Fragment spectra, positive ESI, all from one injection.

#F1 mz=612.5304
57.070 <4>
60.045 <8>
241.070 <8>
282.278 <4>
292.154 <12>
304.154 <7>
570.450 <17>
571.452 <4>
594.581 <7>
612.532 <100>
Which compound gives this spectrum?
Ion formula C38H71NNaO3+; adduct and structure open. Another ion of the same compound would help confirm this. It comes off at 9.7 min.

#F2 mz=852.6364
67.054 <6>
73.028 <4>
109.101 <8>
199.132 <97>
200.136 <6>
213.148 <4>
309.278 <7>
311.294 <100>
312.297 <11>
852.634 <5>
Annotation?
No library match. Formula: undetermined. Low-mass fragments fit 109.101 C8H13+, 67.054 C5H7+. It comes off at 9.7 min.

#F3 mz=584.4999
62.060 <58> = C2H8NO+
81.070 <13> = C6H9+
95.085 <11> = C7H11+
109.101 <9> = C8H13+
304.263 <47> = C20H34NO+
306.278 <100> = C20H36NO+
307.284 <9>
322.273 <17> = C20H36NO2+
324.289 <22> = C20H38NO2+
584.502 <56> = C38H66NO3+ (precursor)
Identity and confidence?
Likely formula C38H65NO3 ([M+H]+, ion C38H66NO3+). Confidence 0.70. It comes off at 9.7 min.
Chance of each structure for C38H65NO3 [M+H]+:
- CCC=CCC=CCC=CCCCCCCCC(=O)OCCNC(=O)CCCCCCCC=CCC=CCCCCC (in silico): 0.10
- CCC=CCC=CCC=CCCCCCCCC(=O)N(CCO)C(=O)CCCCCCCC=CCC=CCCCCC (in silico): 0.05
- something else: 0.85

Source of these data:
Species: Alternaria
MS platform: Q Exactive
Study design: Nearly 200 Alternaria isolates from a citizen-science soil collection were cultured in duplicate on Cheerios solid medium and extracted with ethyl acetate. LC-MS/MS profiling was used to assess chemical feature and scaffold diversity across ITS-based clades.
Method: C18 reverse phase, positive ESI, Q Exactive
Material: fungal culture extract
Extract: ethyl acetate
Time: 3 weeks
Project: Chemical and Genetic Fungal Diversity
